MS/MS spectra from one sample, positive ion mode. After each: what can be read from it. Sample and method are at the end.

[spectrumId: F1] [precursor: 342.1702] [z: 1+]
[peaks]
70.0649 = 8 C4H8N+
72.0805 = 100 C4H10N+
147.0441 = 8 C9H7O2+
148.0472 = 15
149.0497 = 4
237.0902 = 6 C16H13O2+
243.1026 = 9
265.0854 = 16 C17H13O3+
282.0858 = 5
342.1696 = 16 C20H24NO4+ (precursor)
//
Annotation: [M]+ of C20H24NO4; a weak lead is COC1=CC23CC[N+](C)(C)C(Cc4ccc(OC)c(O)c42)C3=CC1=O or something close to it. It comes off at 3.1 min.
Possible structures (probability): COC1=CC23CC[N+](C)(C)C(Cc4ccc(OC)c(O)c42)C3=CC1=O as [M]+: 0.29; COC1=CC2(CCN(C)C)C(=CC1=O)C=Cc1ccc(OC)c(O)c12 as [M+H]+: 0.18; something else: 0.53

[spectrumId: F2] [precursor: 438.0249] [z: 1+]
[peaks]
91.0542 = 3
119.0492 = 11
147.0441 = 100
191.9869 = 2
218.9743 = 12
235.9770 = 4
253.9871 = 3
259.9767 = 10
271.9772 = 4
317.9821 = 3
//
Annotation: Reads as inorganic or metal-containing ion. It comes off at 3.2 min.

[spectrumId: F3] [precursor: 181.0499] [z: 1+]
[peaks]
65.0383 = 100 C5H5+
67.0540 = 32 C5H7+
70.9415 = 41
82.0409 = 45
85.0281 = 45 C4H5O2+
95.0487 = 27 C6H7O+
108.0202 = 25 C6H4O2+•
110.0359 = 25 C6H6O2+•
111.9681 = 45
115.9696 = 23
//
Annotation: [M+H-H2O]+ of C9H10O5; a weak lead is Syringic acid, COc1cc(C(=O)O)cc(OC)c1O or something close to it. Class: Benzene and substituted derivatives. It comes off at 3.4 min.
Possible structures for C9H10O5 [M+H-H2O]+ (probability): Syringic acid, COc1cc(C(=O)O)cc(OC)c1O: 0.35; 3-Hydroxy-4,5-dimethoxybenzoic acid, COc1cc(C(=O)O)cc(O)c1OC: 0.05; something else: 0.60

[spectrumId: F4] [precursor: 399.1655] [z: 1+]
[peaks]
69.0334 = 6 C4H5O+
81.0332 = 5 C5H5O+
85.0280 = 19 C4H5O2+
97.0282 = 6 C5H5O2+
101.0594 = 4
103.0537 = 18 C8H7+
109.0280 = 4
131.0488 = 100 C9H7O+
148.0517 = 16 C9H8O2+•
163.0750 = 15 C10H11O2+
//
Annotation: [M+H-H2O]+ of C19H28O10; a weak lead is COc1cc(C=CCO)ccc1OC(CO)COC1OC(CO)C(O)C(O)C1O or something close to it. It comes off at 3.4 min.
Possible structures for C19H28O10 [M+H-H2O]+ (probability): COc1cc(C=CCO)ccc1OC(CO)COC1OC(CO)C(O)C(O)C1O: 0.14; COc1cc(C=CCOC(CO)COC2OC(CO)C(O)C(O)C2O)ccc1O: 0.04; something else: 0.82

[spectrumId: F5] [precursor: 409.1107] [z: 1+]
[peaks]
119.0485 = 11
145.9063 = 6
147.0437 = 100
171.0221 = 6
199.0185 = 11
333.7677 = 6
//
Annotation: Formula candidates: C26H18ClN2O+ (80% of fragment height); C14H21N2O12+ (80% of fragment height). It comes off at 3.7 min.

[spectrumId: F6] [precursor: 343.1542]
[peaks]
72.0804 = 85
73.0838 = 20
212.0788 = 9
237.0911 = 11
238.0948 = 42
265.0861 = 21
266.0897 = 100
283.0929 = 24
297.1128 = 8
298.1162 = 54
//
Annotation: C20H23O5+; most likely C20H22O5 as [M+H]+. No structure assigned. Much of the strong signal is not assigned to this ion. It comes off at 3.9 min.

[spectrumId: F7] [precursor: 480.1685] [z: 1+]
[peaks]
119.0486 = 86 C8H7O+
137.0592 = 100 C8H9O2+
147.0436 = 44 C9H7O2+
151.0748 = 74 C9H11O2+
161.0592 = 31 C10H9O2+
162.0666 = 19 C10H10O2+•
175.0749 = 30 C11H11O2+
205.0854 = 28 C12H13O3+
291.0255 = 24
309.1119 = 23 C19H17O4+
//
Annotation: C23H30NO8S+; most likely C23H29NO8S as [M+H]+. No structure assigned. It comes off at 4.1 min.
Possible structures for C23H29NO8S [M+H]+ (probability): COc1cc(C(SCC(N)C(=O)O)C(CO)Oc2ccc(C=CCO)cc2OC)ccc1O (in silico): 0.16; something else: 0.84

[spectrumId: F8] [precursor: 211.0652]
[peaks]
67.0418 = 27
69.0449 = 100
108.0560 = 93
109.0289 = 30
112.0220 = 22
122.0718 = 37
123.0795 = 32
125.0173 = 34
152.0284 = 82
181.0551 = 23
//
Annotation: Precursor loses CH2O to 181.0551. Formula candidates: C8H11N4OS+ (61% of fragment height). If C8H11N4OS+: peaks explained: 125.0173 C5H5N2S+, 122.0718 C6H8N3+, 112.0220 C5H6NS+, 108.0560 C5H6N3+, 69.0449 C3H5N2+. It comes off at 4.3 min.

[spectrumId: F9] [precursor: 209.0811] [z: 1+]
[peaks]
65.0387 = 19 C5H5+
78.0466 = 30 C6H6+•
91.0545 = 74 C7H7+
93.0702 = 15 C7H9+
95.0494 = 53 C6H7O+
103.0546 = 24 C8H7+
106.0416 = 100 C7H6O+•
121.0653 = 56 C8H9O+
137.0603 = 18 C8H9O2+
149.0605 = 20
//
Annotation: C11H13O4+; most likely C11H12O4 as [M+H]+. No structure assigned. It comes off at 4.4 min.
Possible structures for C11H12O4 [M+H]+ (probability): Sinapaldehyde, COc1cc(C=CC=O)cc(OC)c1O: 0.17; something else: 0.83

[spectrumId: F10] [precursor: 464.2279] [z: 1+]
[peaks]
103.0539 = 11 C8H7+
131.0488 = 100 C9H7O+
163.0750 = 18 C10H11O2+
167.0700 = 12 C9H11O3+
217.0864 = 6
279.1016 = 4
330.1087 = 8
351.1232 = 4
368.1247 = 3
383.1494 = 11 C22H23O6+
//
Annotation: C24H34NO8+; most likely C24H30O8 as [M+NH4]+. No structure assigned. It comes off at 4.8 min.

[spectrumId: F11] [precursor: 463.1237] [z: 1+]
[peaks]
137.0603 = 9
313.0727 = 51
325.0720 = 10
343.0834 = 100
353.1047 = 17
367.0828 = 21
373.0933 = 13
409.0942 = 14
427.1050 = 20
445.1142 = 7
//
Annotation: The ion is C22H23O11+. This scan alone may not settle the call. It comes off at 4.9 min.

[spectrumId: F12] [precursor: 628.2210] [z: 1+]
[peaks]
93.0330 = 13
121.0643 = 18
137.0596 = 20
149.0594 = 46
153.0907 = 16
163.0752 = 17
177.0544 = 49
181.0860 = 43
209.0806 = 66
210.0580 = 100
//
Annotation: Fragments with one fitting formula: 137.0596 C8H9O2+, 121.0643 C8H9O+, 93.0330 C6H5O+. Formula candidates: C32H38NO10S+ (95% of fragment height). It comes off at 4.9 min.

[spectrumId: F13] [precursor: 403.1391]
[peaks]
145.0648 = 7 C10H9O+
147.0806 = 4 C10H11O+
167.0701 = 28 C9H11O3+
173.0595 = 17 C11H9O2+
177.0560 = 5
191.0704 = 5 C11H11O3+
201.0546 = 100 C12H9O3+
204.0414 = 14 C11H8O4+•
219.0653 = 13 C12H11O4+
263.0714 = 5
//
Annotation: Tentative composition C21H23O8+. It comes off at 4.9 min.

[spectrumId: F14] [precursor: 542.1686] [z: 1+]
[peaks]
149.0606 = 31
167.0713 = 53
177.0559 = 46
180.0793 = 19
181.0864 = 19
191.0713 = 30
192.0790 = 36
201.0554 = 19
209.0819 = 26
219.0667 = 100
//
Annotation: No annotation. It comes off at 4.9 min.

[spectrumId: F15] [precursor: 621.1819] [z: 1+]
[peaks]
207.0654 = 14 C11H11O4+
271.0605 = 17
283.0604 = 34 C16H11O5+
295.0604 = 19 C17H11O5+
313.0711 = 100 C17H13O6+
337.0702 = 34 C19H13O6+
367.0811 = 29 C20H15O7+
397.0924 = 59
415.1031 = 33
433.1141 = 31
//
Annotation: [M+H]+ of C29H32O15; a weak lead is CC(=O)OC1C(OC2C(c3c(O)cc4oc(-c5ccc(O)cc5)cc(=O)c4c3O)OC(CO)C(O)C2O)OC(C)C(O)C1O or something close to it. Class: Flavonoids. It comes off at 5.4 min.

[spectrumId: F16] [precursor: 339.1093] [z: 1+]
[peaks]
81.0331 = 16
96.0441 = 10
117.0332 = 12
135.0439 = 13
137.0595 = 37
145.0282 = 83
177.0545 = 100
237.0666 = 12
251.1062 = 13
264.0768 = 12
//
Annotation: Precursor loses C2H5NO2 to 264.0768. Fragments with one fitting formula: 96.0441 C5H6NO+, 81.0331 C5H5O+. It comes off at 5.5 min.

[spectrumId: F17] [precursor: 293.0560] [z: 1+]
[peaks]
173.0618 = 7
181.0750 = 14
193.0754 = 17 C13H9N2+
209.0705 = 100 C13H9N2O+
221.0709 = 31 C14H9N2O+
237.0658 = 24 C14H9N2O2+
265.0594 = 16 C15H9N2O3+
//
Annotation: C16H9N2O4+; most likely C16H8N2O4 as [M+H]+. No structure assigned. It comes off at 5.6 min.
Possible structures for C16H8N2O4 [M+H]+ (probability): 6-(2,3-dioxo-1H-indol-6-yl)-1H-indole-2,3-dione, O=C1Nc2cc(-c3ccc4c(c3)NC(=O)C4=O)ccc2C1=O: 0.05; 2-(5,6-dioxo-1H-indol-2-yl)-1H-indole-5,6-dione, O=C1C=c2cc(-c3cc4c([nH]3)=CC(=O)C(=O)C=4)[nH]c2=CC1=O: 0.04; 5-(2,3-dioxo-1H-indol-5-yl)-1H-indole-2,3-dione, O=C1Nc2ccc(-c3ccc4c(c3)C(=O)C(=O)N4)cc2C1=O: 0.04; something else: 0.87

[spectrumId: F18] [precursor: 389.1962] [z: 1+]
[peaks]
133.0645 = 6 C9H9O+
137.0596 = 100 C8H9O2+
151.0752 = 6 C9H11O2+
163.0751 = 6 C10H11O2+
166.0624 = 11 C9H10O3+•
167.0706 = 4
177.0913 = 4 C11H13O2+
181.0860 = 48 C10H13O3+
189.0911 = 4
207.1018 = 6 C12H15O3+
//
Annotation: C22H29O6+; most likely C22H28O6 as [M+H]+. No structure assigned. It comes off at 5.6 min.

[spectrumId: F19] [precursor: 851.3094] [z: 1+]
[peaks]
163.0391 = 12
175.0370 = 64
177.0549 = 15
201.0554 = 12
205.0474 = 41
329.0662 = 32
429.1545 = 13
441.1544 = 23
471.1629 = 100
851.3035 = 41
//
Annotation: Unassigned. It comes off at 5.8 min.

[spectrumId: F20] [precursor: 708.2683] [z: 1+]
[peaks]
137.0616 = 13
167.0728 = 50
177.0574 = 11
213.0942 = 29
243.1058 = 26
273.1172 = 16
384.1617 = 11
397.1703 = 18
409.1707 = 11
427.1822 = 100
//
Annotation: Precursor loses C12H20O10 to 384.1617. Formula candidates: C34H46NO13S+ (95% of fragment height). It comes off at 5.8 min.

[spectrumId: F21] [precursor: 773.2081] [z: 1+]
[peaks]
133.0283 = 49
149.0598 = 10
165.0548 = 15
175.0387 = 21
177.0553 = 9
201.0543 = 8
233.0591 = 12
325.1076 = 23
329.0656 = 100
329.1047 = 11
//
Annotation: Unknown. It comes off at 6.0 min.

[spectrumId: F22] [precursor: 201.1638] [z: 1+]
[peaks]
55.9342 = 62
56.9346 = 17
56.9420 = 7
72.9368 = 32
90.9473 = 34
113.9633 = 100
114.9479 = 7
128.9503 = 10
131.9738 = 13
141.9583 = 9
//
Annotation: Tentative composition C15H21+. Much of the strong signal is not assigned to this ion. It comes off at 6.3 min.

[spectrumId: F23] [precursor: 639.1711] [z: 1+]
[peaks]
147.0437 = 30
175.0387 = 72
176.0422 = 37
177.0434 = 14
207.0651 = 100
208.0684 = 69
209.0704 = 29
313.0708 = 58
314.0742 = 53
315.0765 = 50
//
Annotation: The ion is C32H31O14+. This scan alone may not settle the call. It comes off at 6.5 min.

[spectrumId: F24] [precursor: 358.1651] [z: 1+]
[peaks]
93.0696 = 10 C7H9+
121.0645 = 29 C8H9O+
145.0286 = 10 C9H5O2+
177.0546 = 12 C10H9O3+
190.0623 = 42 C11H10O3+•
191.0339 = 10 C10H7O4+
191.0696 = 7 C11H11O3+
193.0860 = 28 C11H13O3+
206.0573 = 14 C11H10O4+•
221.0813 = 100
//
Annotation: The ion is C20H24NO5+. It comes off at 6.8 min.

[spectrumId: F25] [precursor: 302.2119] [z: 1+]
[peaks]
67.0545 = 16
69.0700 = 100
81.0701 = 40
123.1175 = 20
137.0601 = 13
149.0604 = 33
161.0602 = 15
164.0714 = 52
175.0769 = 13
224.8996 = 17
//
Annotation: Fragments with one fitting formula: 81.0701 C6H9+, 69.0700 C5H9+, 67.0545 C5H7+. It comes off at 7.0 min.

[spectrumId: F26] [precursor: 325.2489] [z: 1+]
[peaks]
67.0544 = 37 C5H7+
81.0701 = 50 C6H9+
93.0702 = 34 C7H9+
95.0859 = 33 C7H11+
109.1014 = 33 C8H13+
121.1015 = 40 C9H13+
133.1017 = 42 C10H13+
135.1173 = 42 C10H15+
147.1175 = 32
154.1233 = 100
//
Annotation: Tentative composition C18H33N2O3+. This spectrum alone may not be enough to confirm it. It comes off at 7.1 min.

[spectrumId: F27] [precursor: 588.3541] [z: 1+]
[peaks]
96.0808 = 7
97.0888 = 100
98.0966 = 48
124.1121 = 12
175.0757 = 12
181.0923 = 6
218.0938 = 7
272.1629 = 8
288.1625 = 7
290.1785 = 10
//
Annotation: Fragments with one fitting formula: 124.1121 C8H14N+, 98.0966 C6H12N+, 96.0808 C6H10N+. It comes off at 7.1 min.

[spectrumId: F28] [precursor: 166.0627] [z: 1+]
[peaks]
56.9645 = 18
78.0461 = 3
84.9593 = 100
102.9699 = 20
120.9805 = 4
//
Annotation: Probably not a sample metabolite as such: calcium adduct ion, CaC3H14N2O3+. It comes off at 7.3 min.

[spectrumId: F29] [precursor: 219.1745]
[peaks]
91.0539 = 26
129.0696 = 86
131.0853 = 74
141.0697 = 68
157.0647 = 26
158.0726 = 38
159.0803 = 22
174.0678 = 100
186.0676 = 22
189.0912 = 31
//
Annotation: The ion is C15H23O+. Much of the strong signal is not assigned to this ion. It comes off at 7.5 min.

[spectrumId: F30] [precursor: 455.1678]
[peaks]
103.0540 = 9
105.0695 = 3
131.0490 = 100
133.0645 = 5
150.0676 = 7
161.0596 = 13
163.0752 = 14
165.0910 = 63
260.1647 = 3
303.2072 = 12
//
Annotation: Formula candidates: C23H28NaO8+ (88% of fragment height). The first would be C23H28O8 as [M+Na]+. If C23H28NaO8+: fragments: 165.0910 C10H13O2+, 163.0752 C10H11O2+, 161.0596 C10H9O2+, 133.0645 C9H9O+, 131.0490 C9H7O+, 103.0540 C8H7+. It comes off at 7.5 min.

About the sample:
Species: Piper nigrum
Method: Orbitrap ID-X, LC-MS/MS
Project: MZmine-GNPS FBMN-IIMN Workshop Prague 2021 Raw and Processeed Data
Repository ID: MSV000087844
